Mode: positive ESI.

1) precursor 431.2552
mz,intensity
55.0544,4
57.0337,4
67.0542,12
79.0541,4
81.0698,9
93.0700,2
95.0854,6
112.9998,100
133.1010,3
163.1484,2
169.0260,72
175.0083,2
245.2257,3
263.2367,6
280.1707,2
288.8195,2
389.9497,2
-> Ion formula probably C22H40O6P+. This ion alone may not settle the call. (p = 0.88). It comes off at 8.6 min.
Peak formulas, by exact mass: 263.2367 C18H31O+; 169.0260 C4H10O5P+; 112.9998 CH6O4P+; 95.0854 C7H11+; 81.0698 C6H9+; 67.0542 C5H7+; 57.0337 C3H5O+; 55.0544 C4H7+

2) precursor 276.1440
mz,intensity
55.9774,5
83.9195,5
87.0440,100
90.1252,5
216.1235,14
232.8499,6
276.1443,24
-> Tentatively 2-[bis(2-acetyloxyethyl)amino]ethyl acetate, CC(=O)OCCN(CCOC(C)=O)CCOC(C)=O (C12H21NO6, [M+H]+). Class: Carboxylic acids and derivatives. (p = 0.57). It comes off at 9.2 min.
Ranked candidates: 2-[bis(2-acetyloxyethyl)amino]ethyl acetate, CC(=O)OCCN(CCOC(C)=O)CCOC(C)=O as [M+H]+, p=57%; 4,8,12-trimethyl-1,5,9-trioxacyclododecane-2,6,10-trione, CC1CC(=O)OC(C)CC(=O)OC(C)CC(=O)O1 as [M+NH4]+, p=4%; none of these, p=39%
Peak formulas, by exact mass: 276.1443 C12H22NO6+ precursor; 216.1235 C10H18NO4+ (C2H4O2 lost); 87.0440 C4H7O2+

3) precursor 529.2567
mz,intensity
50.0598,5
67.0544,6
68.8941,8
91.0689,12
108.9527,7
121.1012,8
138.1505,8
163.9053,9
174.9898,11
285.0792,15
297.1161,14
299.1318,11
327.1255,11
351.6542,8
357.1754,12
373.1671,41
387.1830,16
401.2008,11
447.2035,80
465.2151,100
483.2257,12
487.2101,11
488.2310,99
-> Mass differences fit C3H6 to 487.2101. By mass alone: 121.1012 C9H13+, 67.0544 C5H7+. It comes off at 6.5 min.

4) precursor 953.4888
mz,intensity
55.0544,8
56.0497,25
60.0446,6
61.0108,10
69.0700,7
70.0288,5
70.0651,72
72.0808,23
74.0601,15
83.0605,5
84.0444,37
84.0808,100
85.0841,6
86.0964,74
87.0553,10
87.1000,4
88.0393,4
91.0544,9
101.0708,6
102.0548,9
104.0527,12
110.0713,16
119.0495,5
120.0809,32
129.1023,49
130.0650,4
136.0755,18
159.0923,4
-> By mass alone: 136.0755 C8H10NO+, 129.1023 C6H13N2O+, 120.0809 C8H10N+, 110.0713 C5H8N3+, 102.0548 C4H8NO2+, 101.0708 C4H9N2O+, 91.0544 C7H7+, 87.0553 C3H7N2O+, 86.0964 C5H12N+, 84.0808 C5H10N+, 84.0444 C4H6NO+, 74.0601 C3H8NO+, 72.0808 C4H10N+, 70.0651 C4H8N+, 69.0700 C5H9+, 60.0446 C2H6NO+, 56.0497 C3H6N+, 55.0544 C4H7+. Possible markers: 136.0755 (tyrosine immonium), 120.0809 (phenylalanine immonium), 110.0713 (histidine immonium). It comes off at 5.2 min.

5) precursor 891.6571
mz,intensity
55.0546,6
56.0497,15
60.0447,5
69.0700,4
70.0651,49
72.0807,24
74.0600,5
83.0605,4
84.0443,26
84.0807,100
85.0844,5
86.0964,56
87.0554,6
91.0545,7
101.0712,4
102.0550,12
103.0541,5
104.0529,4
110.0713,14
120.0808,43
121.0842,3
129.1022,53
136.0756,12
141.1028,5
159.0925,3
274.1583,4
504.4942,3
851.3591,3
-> By mass alone: 141.1028 C7H13N2O+, 136.0756 C8H10NO+, 129.1022 C6H13N2O+, 120.0808 C8H10N+, 110.0713 C5H8N3+, 103.0541 C8H7+, 102.0550 C4H8NO2+, 91.0545 C7H7+, 87.0554 C3H7N2O+, 86.0964 C5H12N+, 84.0807 C5H10N+, 84.0443 C4H6NO+, 72.0807 C4H10N+, 70.0651 C4H8N+, 60.0447 C2H6NO+, 56.0497 C3H6N+, 55.0546 C4H7+. Possible markers: 120.0808 (phenylalanine immonium), 86.0964 (leucine or isoleucine immonium), 84.0807 (lysine or pipecolate immonium). It comes off at 5.2 min.

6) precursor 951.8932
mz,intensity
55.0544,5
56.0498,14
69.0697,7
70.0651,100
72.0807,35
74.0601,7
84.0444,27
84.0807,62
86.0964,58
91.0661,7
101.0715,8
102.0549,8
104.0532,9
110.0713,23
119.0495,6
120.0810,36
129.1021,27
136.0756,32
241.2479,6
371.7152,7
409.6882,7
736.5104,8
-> By mass alone: 136.0756 C8H10NO+, 129.1021 C6H13N2O+, 120.0810 C8H10N+, 110.0713 C5H8N3+, 102.0549 C4H8NO2+, 101.0715 C4H9N2O+, 86.0964 C5H12N+, 84.0807 C5H10N+, 84.0444 C4H6NO+, 74.0601 C3H8NO+, 72.0807 C4H10N+, 70.0651 C4H8N+, 69.0697 C5H9+, 56.0498 C3H6N+, 55.0544 C4H7+. Possible markers: 136.0756 (tyrosine immonium), 120.0810 (phenylalanine immonium), 110.0713 (histidine immonium). It comes off at 5.1 min.

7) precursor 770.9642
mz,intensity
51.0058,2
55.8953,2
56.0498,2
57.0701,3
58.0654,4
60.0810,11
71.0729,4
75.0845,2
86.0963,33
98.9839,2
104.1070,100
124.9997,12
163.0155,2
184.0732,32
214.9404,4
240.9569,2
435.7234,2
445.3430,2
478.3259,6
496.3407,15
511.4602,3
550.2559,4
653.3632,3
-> By mass alone: 104.1070 C5H14NO+, 86.0963 C5H12N+, 60.0810 C3H10N+. Possible markers: 104.1070 (choline). It comes off at 7.6 min.

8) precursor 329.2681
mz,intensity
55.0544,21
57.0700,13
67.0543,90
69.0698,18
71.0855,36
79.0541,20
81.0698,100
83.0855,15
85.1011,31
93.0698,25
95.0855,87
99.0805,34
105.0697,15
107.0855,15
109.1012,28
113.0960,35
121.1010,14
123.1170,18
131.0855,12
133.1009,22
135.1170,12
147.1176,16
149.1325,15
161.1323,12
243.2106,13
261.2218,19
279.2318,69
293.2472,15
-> A weak lead: FA 18:1;O2 methyl ester, C19H36O4, [M+H]+. (p = 0.58). It comes off at 7.5 min.
Peak formulas, by exact mass: 293.2472 C19H33O2+ (2 H2O lost); 279.2318 C18H31O2+ (CH6O2 lost); 261.2218 C18H29O+ (CH8O3 lost); 243.2106 C18H27+ (CH10O4 lost); 161.1323 C12H17+; 149.1325 C11H17+; 147.1176 C11H15+; 135.1170 C10H15+; 133.1009 C10H13+; 131.0855 C10H11+; 123.1170 C9H15+; 121.1010 C9H13+; 113.0960 C7H13O+; 109.1012 C8H13+; 107.0855 C8H11+; 105.0697 C8H9+; 99.0805 C6H11O+; 95.0855 C7H11+; 93.0698 C7H9+; 85.1011 C6H13+; 83.0855 C6H11+; 81.0698 C6H9+; 79.0541 C6H7+; 71.0855 C5H11+; 69.0698 C5H9+; 67.0543 C5H7+; 57.0700 C4H9+; 55.0544 C4H7+

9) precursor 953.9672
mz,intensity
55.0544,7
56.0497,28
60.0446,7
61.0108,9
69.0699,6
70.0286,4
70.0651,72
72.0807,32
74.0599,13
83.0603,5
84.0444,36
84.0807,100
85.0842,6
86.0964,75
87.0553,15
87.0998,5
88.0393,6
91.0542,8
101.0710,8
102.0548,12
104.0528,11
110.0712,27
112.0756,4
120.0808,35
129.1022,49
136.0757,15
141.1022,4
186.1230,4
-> By mass alone: 136.0757 C8H10NO+, 129.1022 C6H13N2O+, 120.0808 C8H10N+, 110.0712 C5H8N3+, 102.0548 C4H8NO2+, 101.0710 C4H9N2O+, 91.0542 C7H7+, 88.0393 C3H6NO2+, 87.0553 C3H7N2O+, 86.0964 C5H12N+, 84.0807 C5H10N+, 84.0444 C4H6NO+, 83.0603 C4H7N2+, 74.0599 C3H8NO+, 72.0807 C4H10N+, 70.0651 C4H8N+, 69.0699 C5H9+, 60.0446 C2H6NO+, 56.0497 C3H6N+, 55.0544 C4H7+. Possible markers: 136.0757 (tyrosine immonium), 120.0808 (phenylalanine immonium), 110.0712 (histidine immonium). It comes off at 5.2 min.

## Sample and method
Species: Mus musculus
Instrument: Q Exactive
Study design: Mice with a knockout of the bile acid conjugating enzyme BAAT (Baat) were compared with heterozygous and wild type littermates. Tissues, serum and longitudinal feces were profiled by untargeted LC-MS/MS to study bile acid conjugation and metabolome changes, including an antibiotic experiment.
Material: cecum
Extract: 70% methanol
Project: BAAT knockout mouse metabolome
Tags: Mouse, bile acid, BAAT
MassIVE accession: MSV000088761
